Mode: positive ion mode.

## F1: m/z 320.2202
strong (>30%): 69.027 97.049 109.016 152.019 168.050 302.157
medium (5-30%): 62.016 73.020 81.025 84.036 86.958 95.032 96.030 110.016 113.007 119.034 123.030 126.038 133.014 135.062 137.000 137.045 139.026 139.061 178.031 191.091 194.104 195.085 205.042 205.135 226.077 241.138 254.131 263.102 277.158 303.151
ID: Fragments with one fitting formula: 97.049 C3H5N4+. Retention time: 1.9 min.

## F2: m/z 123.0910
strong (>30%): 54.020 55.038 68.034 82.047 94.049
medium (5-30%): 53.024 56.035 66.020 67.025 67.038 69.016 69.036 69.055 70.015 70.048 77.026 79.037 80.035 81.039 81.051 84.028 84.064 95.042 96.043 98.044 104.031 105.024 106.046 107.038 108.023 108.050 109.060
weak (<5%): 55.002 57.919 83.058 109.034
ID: Ion formula probably C7H11N2+. Some main peaks are unassigned, so the spectrum may be mixed. Retention time: 0.9 min.

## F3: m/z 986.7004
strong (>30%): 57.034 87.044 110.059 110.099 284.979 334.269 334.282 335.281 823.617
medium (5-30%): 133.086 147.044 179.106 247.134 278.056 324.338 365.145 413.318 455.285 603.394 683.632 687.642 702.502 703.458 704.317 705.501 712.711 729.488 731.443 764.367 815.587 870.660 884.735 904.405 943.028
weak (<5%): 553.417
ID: Fragments with one fitting formula: 87.044 C4H7O2+, 57.034 C3H5O+. Retention time: 3.3 min.

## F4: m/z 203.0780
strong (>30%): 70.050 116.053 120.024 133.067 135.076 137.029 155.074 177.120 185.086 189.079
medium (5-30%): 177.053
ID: Ion formula C9H12N2NaO2+; adduct and structure open. Another ion of the same compound would help confirm this. Some main peaks are unassigned, so the spectrum may be mixed. Retention time: 0.4 min.

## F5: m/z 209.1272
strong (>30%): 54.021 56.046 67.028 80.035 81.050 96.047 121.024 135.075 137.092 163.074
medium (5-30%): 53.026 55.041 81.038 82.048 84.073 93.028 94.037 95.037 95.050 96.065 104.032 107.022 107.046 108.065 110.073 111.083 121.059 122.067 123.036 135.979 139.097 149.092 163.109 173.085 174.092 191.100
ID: Fragments with one fitting formula: 67.028 C3H3N2+. Retention time: 0.5 min.

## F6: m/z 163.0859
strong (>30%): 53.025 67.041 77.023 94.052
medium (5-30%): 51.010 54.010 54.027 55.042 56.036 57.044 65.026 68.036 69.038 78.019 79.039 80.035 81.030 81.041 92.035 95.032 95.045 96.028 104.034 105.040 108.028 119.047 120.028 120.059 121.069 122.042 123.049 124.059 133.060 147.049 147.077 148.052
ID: Fragments with one fitting formula: 57.044 C2H5N2+. Retention time: 0.7 min.

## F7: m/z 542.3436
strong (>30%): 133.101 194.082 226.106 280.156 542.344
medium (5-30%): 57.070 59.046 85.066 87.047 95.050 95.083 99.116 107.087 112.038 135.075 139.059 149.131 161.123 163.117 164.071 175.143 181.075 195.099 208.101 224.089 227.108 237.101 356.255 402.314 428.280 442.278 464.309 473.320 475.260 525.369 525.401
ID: Fragments with one fitting formula: 133.101 C10H13+, 107.087 C8H11+, 99.116 C7H15+, 85.066 C5H9O+, 57.070 C4H9+. Retention time: 2.7 min.

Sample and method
Species: Antarctic bacteria
Acquired on: Agilent QTOF
Preparation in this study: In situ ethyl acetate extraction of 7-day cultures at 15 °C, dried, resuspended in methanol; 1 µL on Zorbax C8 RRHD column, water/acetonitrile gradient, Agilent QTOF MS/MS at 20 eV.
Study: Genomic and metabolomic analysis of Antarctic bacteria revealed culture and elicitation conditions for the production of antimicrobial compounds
